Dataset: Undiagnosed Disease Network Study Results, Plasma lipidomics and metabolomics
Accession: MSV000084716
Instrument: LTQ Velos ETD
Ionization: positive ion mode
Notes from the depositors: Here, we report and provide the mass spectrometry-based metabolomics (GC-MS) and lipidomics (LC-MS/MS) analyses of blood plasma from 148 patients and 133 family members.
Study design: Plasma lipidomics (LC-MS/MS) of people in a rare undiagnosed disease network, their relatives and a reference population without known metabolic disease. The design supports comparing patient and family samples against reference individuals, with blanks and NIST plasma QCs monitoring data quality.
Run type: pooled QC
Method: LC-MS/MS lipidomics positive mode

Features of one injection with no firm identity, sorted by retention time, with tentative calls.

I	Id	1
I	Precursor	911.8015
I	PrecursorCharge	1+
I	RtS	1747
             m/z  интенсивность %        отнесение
         95.0853              1.2         C7H11+
         97.1009              0.7         C7H13+
        109.1011              1.0         C8H13+
        123.1167              0.6
        265.2525              1.1       C18H33O+
        267.2683              1.0       C18H35O+
        577.5186              1.8      C37H69O4+
        579.5352              0.5
        599.5012              1.6    C37H68NaO4+
        605.5511             16.2      C39H73O4+
        606.5536              4.6
        607.5662              8.2      C39H75O4+
        608.5693              2.4
        627.5324             16.9    C39H72NaO4+
        628.5360              4.7
        629.5484              7.3
        630.5516              1.8
        633.5818              1.8      C41H77O4+
        634.5876              0.6
        655.5643              2.0    C41H76NaO4+
        656.5665              0.6
        911.8041            100.0 C57H108NaO6+ (precursor)
-> Likely formula C57H108O6 ([M+Na]+, ion C57H108NaO6+). Class: Glycerolipids. Estimated probability 0.87.

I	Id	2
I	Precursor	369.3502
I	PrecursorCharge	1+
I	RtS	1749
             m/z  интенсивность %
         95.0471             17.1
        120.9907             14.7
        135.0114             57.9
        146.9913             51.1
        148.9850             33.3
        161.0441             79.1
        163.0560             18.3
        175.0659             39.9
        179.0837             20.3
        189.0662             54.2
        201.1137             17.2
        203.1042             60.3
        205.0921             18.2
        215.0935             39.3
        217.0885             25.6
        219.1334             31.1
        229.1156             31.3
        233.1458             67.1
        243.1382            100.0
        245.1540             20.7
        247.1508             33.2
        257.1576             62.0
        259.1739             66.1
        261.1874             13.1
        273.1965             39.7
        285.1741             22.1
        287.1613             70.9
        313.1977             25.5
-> Composition C27H45+; not identified further. This scan alone may not settle the call. Much of the strong signal is not assigned to this ion.

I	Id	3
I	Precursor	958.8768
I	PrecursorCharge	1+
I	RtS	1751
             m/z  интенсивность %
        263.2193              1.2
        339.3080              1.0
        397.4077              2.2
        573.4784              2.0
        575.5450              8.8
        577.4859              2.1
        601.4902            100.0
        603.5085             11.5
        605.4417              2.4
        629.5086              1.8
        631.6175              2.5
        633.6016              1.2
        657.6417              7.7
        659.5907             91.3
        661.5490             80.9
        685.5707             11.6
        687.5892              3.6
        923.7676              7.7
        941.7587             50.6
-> Composition C61H116NO6+; not identified further. Much of the strong signal is not assigned to this ion.

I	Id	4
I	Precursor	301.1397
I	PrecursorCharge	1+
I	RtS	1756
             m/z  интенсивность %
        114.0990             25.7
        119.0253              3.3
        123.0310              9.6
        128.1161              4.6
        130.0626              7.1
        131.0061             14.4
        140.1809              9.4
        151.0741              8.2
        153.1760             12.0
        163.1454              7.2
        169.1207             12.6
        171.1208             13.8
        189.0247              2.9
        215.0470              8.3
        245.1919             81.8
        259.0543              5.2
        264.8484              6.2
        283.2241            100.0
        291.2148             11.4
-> Tentative composition C16H22NaO4+. This scan alone may not settle the call.

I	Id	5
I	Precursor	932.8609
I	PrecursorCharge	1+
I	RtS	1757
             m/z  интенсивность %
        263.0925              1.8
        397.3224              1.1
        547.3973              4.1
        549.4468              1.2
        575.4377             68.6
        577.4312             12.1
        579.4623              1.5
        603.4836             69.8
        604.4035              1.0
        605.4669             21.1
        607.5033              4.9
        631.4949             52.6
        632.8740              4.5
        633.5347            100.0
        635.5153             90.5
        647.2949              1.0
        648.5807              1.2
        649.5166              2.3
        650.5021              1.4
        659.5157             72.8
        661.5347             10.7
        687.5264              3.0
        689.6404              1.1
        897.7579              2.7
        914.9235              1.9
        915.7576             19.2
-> Composition C59H114NO6+; not identified further. This scan alone may not settle the call. Much of the strong signal is not assigned to this ion.

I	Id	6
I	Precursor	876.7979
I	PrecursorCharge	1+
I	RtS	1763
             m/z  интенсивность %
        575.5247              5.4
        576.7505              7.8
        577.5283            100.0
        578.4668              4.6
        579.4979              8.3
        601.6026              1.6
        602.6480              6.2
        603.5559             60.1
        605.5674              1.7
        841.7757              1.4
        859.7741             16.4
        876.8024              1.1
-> Tentative composition C55H106NO6+. This scan alone may not settle the call.

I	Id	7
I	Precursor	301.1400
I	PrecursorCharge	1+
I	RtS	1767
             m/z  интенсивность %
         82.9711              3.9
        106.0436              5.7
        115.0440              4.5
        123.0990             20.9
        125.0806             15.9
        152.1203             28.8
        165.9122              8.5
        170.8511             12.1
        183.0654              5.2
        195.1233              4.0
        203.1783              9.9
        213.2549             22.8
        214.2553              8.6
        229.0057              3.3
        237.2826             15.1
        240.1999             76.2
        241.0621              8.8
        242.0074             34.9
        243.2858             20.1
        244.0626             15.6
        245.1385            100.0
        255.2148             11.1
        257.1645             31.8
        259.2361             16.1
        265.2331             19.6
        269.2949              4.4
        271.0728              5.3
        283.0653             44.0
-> Tentative composition C16H22NaO4+. This scan alone may not settle the call.

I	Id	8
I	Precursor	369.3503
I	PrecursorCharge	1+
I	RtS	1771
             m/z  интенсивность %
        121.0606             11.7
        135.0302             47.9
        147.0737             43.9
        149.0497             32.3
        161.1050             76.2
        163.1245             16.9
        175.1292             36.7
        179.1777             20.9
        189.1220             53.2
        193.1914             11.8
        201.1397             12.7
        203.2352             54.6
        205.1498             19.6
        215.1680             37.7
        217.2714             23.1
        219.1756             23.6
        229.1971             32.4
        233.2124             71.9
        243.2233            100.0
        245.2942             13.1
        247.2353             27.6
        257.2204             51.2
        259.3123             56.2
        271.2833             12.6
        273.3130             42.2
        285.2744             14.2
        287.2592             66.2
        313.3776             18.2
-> Tentative composition C27H45+. This scan alone may not settle the call. Much of the strong signal is not assigned to this ion.

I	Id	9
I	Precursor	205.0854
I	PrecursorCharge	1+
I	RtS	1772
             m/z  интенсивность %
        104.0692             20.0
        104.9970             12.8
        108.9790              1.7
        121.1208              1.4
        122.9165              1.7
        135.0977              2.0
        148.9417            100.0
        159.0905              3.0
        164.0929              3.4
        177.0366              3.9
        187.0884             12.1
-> Tentative composition C12H13O3+. Much of the strong signal is not assigned to this ion.

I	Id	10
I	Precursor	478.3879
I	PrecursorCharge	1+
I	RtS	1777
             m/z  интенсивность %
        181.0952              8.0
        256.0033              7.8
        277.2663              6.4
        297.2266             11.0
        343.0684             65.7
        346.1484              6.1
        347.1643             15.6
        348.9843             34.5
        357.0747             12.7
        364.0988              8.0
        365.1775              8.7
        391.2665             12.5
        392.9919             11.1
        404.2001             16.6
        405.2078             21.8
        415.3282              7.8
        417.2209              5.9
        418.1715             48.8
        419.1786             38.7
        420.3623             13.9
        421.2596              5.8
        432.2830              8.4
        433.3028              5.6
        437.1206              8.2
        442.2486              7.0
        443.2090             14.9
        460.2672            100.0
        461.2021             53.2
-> Tentative composition C29H52NO4+. Much of the strong signal is not assigned to this ion.

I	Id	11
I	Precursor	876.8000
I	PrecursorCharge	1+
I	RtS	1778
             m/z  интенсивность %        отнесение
        575.4704              6.6
        576.6620              7.5
        577.4806            100.0      C36H65O5+
        578.4759              4.5     C35H64NO5+
        579.4871              8.9
        601.5246              1.5
        602.4769              6.5
        603.4801             59.5
        604.4803              1.2
        605.5451              2.1
        841.7841              1.6
        858.7733              1.3
        859.7174             17.9
-> Likely formula C55H102O6 ([M+NH4]+, ion C55H106NO6+). Class: Glycerolipids. This scan alone may not settle the call. Estimated probability 0.86.

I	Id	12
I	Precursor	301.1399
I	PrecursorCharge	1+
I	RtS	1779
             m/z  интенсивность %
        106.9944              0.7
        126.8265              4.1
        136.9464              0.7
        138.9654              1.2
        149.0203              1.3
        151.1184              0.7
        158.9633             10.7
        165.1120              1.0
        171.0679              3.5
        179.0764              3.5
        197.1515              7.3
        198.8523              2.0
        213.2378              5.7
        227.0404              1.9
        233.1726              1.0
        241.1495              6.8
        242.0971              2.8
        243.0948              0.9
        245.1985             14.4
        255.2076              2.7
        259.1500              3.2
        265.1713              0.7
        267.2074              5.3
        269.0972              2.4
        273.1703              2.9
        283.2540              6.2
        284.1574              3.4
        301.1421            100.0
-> Tentative composition C16H22NaO4+. This scan alone may not settle the call.

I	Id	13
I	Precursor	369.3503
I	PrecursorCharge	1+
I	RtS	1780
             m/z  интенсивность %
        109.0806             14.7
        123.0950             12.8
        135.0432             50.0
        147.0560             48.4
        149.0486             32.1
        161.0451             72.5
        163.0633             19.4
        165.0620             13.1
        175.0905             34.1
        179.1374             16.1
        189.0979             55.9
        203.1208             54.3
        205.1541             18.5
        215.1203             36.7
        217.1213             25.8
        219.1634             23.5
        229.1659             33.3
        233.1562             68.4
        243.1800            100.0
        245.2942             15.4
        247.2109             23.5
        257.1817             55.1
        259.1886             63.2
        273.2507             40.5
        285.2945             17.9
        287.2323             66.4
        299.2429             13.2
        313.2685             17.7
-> Composition C27H45+; not identified further. This scan alone may not settle the call. Much of the strong signal is not assigned to this ion.

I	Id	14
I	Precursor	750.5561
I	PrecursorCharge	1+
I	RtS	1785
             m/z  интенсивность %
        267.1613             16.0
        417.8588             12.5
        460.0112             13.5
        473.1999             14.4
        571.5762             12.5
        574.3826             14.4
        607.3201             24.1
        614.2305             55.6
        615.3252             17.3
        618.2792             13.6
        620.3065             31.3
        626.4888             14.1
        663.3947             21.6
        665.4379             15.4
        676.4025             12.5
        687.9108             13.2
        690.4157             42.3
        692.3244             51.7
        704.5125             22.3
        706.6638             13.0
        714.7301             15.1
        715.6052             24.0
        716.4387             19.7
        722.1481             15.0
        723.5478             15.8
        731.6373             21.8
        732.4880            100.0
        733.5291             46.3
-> Mass differences fit NH3 to 733.5291, HCN to 723.5478. No confident formula. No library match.

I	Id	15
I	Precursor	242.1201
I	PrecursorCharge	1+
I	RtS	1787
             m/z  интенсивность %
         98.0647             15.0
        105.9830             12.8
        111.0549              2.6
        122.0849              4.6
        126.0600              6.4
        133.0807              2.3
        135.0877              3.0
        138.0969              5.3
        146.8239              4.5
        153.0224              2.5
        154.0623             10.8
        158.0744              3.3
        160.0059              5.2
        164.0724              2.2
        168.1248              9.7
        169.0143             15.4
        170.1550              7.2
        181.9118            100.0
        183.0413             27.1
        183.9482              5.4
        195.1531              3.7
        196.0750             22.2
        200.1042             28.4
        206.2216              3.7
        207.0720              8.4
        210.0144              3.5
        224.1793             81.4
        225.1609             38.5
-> Tentative composition C12H20NO2S+. This scan alone may not settle the call. Much of the strong signal is not assigned to this ion.

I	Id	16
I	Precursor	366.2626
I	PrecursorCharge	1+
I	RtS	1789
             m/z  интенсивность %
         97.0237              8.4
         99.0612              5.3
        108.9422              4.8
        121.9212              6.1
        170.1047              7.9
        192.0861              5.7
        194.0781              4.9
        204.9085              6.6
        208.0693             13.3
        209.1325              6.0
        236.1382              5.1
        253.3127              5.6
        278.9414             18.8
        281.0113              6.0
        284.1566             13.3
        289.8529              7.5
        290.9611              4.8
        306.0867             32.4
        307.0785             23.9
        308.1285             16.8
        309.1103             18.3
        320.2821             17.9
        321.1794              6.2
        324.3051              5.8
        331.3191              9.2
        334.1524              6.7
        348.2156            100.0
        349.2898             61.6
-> Tentative composition C21H36NO4+. Much of the strong signal is not assigned to this ion.

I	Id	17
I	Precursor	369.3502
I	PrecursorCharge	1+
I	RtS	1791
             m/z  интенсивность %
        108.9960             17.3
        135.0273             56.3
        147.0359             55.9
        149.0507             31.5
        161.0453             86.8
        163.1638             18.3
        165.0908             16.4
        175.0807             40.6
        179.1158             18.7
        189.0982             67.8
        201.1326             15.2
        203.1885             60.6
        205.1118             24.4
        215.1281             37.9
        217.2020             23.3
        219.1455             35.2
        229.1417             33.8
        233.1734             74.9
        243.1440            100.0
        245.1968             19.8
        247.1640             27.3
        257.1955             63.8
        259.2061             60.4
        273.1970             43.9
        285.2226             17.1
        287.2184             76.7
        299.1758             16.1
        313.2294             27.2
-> Composition C27H45+; not identified further. This scan alone may not settle the call. Much of the strong signal is not assigned to this ion.

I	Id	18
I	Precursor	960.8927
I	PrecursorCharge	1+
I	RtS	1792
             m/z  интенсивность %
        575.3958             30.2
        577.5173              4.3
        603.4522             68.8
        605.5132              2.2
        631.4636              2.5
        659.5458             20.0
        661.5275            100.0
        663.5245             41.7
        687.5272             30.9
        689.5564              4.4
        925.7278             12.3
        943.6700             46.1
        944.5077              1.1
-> Tentative composition C61H118NO6+. Much of the strong signal is not assigned to this ion.

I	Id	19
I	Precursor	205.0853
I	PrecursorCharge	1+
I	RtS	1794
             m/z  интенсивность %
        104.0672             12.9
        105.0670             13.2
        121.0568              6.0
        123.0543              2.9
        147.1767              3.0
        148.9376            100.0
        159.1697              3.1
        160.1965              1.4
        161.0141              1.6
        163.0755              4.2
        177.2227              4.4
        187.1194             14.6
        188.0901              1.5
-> Composition C12H13O3+; not identified further. This scan alone may not settle the call. Much of the strong signal is not assigned to this ion.
